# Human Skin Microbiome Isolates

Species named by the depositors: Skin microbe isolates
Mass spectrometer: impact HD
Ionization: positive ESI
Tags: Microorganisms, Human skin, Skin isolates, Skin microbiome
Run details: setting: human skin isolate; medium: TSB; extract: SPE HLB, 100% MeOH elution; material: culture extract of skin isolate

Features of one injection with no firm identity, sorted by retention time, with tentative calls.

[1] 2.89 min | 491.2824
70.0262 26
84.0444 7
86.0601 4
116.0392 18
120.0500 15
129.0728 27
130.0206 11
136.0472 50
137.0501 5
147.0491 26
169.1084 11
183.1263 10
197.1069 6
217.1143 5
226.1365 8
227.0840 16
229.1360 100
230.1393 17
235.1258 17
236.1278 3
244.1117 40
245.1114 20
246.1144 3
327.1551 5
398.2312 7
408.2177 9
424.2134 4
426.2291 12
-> Low-mass fragments fit 169.1084 C7H13N4O+, 84.0444 C4H6NO+.

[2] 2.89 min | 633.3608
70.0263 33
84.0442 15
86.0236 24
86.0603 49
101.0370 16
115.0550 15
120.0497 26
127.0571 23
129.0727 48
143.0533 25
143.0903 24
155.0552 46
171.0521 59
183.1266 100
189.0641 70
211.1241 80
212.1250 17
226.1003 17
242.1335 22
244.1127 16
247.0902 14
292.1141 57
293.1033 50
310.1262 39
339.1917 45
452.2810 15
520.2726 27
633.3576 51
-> Low-mass fragments fit 86.0603 C4H8NO+, 86.0236 C3H4NO2+, 84.0442 C4H6NO+. Commonly read as 84.0442 (glutamate or glutamine fragment), though other structures fit.

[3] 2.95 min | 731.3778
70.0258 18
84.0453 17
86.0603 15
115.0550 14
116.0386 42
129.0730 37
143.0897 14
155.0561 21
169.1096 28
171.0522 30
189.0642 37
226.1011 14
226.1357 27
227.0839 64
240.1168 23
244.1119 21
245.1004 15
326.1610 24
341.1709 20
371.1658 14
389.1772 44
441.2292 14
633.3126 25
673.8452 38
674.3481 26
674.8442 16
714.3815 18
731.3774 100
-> Low-mass fragments fit 86.0603 C4H8NO+.

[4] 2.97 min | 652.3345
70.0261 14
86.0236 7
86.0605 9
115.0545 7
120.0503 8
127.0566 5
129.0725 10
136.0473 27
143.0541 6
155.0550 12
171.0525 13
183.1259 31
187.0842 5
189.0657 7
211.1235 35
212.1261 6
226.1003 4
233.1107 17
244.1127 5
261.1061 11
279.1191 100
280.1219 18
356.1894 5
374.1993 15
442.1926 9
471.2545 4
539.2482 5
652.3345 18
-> Low-mass fragments fit 115.0545 C9H7+, 86.0605 C4H8NO+, 86.0236 C3H4NO2+.

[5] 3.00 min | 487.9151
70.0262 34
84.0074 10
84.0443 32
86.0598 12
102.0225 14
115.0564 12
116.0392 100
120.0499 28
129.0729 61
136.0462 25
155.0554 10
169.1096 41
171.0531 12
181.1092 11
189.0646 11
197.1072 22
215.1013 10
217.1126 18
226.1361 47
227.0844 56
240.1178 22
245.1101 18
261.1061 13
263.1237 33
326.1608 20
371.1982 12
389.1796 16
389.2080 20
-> Low-mass fragments fit 86.0598 C4H8NO+, 84.0443 C4H6NO+. Commonly read as 84.0443 (glutamate or glutamine fragment), though other structures fit.

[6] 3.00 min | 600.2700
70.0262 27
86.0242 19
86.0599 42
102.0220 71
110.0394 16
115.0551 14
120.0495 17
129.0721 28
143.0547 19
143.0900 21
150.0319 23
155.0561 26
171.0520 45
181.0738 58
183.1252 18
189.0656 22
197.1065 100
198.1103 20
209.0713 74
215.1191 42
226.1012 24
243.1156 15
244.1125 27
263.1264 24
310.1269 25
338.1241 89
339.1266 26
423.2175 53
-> Low-mass fragments fit 86.0599 C4H8NO+, 86.0242 C3H4NO2+.

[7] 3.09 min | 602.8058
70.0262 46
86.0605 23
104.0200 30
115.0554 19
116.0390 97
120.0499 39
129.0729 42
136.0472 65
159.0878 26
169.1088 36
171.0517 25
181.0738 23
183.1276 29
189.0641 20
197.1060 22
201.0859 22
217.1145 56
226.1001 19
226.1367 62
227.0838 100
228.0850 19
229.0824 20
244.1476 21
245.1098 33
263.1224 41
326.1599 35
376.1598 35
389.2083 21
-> Low-mass fragments fit 169.1088 C7H13N4O+, 86.0605 C4H8NO+.

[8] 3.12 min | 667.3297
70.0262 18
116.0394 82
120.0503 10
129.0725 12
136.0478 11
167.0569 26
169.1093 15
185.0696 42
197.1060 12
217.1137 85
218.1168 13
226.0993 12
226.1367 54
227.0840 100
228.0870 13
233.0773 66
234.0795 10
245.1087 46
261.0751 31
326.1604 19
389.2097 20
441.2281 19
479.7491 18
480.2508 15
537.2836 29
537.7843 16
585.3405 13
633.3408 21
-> Precursor loses H2S to 633.3408.

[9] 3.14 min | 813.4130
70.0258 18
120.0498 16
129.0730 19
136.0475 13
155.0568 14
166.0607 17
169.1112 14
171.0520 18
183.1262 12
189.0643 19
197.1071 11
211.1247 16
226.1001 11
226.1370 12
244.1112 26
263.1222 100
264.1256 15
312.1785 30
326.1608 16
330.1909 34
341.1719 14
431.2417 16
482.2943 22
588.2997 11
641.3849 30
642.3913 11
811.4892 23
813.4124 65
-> Low-mass fragments fit 166.0607 C7H8N3O2+.

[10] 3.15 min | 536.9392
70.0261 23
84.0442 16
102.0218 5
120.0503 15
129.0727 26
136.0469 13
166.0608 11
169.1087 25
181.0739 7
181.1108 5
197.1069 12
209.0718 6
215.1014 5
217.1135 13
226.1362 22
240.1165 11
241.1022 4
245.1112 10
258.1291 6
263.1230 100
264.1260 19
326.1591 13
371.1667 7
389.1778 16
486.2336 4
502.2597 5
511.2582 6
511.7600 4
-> Low-mass fragments fit 169.1087 C7H13N4O+, 84.0442 C4H6NO+. Commonly read as 84.0442 (glutamate or glutamine fragment), though other structures fit.

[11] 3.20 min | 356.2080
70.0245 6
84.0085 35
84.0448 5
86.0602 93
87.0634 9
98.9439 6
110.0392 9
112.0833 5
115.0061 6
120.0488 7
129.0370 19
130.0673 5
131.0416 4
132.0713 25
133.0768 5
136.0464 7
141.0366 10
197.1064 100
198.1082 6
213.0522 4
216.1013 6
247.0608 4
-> Low-mass fragments fit 86.0602 C4H8NO+, 84.0085 C3H2NO2+.

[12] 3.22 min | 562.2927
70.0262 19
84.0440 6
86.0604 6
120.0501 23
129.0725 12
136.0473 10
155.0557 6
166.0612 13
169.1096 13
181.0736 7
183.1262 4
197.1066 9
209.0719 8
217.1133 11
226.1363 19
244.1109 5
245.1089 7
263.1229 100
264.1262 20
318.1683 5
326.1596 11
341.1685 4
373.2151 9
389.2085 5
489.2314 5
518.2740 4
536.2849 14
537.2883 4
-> Low-mass fragments fit 86.0604 C4H8NO+, 84.0440 C4H6NO+.

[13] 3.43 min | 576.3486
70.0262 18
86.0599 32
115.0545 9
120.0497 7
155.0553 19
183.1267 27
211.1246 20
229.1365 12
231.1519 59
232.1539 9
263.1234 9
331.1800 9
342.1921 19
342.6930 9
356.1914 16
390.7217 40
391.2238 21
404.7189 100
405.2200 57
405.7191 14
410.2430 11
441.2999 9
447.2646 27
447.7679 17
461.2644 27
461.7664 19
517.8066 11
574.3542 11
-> Low-mass fragments fit 115.0545 C9H7+, 86.0599 C4H8NO+.

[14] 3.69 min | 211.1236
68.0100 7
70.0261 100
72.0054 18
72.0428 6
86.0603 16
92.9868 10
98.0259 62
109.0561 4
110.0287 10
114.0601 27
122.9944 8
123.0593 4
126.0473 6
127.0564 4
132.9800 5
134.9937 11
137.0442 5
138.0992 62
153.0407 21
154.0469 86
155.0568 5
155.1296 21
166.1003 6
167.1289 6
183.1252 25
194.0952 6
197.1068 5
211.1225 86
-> No annotation.

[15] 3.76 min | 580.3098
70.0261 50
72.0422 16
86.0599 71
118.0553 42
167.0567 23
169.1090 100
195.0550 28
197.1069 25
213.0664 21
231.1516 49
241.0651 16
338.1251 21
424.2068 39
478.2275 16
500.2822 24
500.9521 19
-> Low-mass fragments fit 167.0567 C6H7N4O2+, 86.0599 C4H8NO+.
